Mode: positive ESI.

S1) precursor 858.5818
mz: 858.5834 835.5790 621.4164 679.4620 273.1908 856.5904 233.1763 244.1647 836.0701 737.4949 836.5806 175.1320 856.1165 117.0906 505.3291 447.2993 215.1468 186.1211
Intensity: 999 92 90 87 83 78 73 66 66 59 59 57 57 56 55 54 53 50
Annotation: No annotation. Observed at 550 s.

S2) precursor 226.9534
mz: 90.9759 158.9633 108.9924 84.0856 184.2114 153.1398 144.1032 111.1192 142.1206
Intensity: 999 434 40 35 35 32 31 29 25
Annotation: Reads as salt cluster ion (C3HO4F3Na3+). Observed at 554 s.

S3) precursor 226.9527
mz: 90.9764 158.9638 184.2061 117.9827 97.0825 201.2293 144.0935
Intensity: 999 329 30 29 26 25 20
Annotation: Likely inorganic or metal-containing ion. Observed at 556 s.

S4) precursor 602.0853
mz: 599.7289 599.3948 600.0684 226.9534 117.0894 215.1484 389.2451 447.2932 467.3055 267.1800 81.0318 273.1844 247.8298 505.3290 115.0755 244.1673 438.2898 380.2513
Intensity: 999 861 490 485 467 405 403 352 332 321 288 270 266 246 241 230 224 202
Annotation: Fragments with one fitting formula: 115.0755 C6H11O2+. Observed at 560 s.

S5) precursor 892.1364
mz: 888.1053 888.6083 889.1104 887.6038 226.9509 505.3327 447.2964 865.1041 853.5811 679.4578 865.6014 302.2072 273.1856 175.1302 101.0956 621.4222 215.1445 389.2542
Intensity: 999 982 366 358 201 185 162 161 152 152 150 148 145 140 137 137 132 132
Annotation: Unknown. Observed at 562 s.

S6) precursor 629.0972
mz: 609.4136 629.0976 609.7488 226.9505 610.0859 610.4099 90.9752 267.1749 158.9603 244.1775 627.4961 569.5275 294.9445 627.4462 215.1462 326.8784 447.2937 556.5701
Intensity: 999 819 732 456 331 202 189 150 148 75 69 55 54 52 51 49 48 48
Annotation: Likely inorganic or metal-containing ion. This scan alone may not settle the call. Observed at 564 s.

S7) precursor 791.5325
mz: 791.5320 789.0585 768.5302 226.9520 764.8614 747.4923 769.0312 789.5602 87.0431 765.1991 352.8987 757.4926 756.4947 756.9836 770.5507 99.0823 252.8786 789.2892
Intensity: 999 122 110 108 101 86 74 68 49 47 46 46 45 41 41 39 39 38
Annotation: Precursor loses H2O + NH3 to 756.4947. Fragments with one fitting formula: 87.0431 C4H7O2+. Observed at 565 s.

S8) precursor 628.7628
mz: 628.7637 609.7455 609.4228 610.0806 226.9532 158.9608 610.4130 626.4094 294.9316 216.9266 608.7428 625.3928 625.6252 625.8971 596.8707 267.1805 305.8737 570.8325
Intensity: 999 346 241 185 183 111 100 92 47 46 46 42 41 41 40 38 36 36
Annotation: Likely inorganic or metal-containing ion. This scan alone may not settle the call. Observed at 565 s.

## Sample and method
Source: Homo sapiens
Mass spectrometer: maXis
Preparation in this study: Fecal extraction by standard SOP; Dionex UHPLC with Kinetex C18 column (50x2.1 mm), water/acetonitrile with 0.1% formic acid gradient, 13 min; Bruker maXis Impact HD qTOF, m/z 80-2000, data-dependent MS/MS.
Material: feces
Study: Danone fermentation study
